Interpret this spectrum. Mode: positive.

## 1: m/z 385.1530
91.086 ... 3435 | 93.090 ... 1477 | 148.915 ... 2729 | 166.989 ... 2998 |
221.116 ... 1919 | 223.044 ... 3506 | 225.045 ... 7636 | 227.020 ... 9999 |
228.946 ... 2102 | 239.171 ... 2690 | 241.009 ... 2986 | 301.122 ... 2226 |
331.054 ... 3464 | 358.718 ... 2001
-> No annotation. tR 25.6 min.

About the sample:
Organism or sample type: Homo sapiens
Acquired on: Orbitrap Eclipse
Preparation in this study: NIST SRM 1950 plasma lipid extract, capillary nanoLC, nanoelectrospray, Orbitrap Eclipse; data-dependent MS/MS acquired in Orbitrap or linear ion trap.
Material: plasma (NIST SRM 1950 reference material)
Method: MS/MS in quadrupole linear ion trap
Project: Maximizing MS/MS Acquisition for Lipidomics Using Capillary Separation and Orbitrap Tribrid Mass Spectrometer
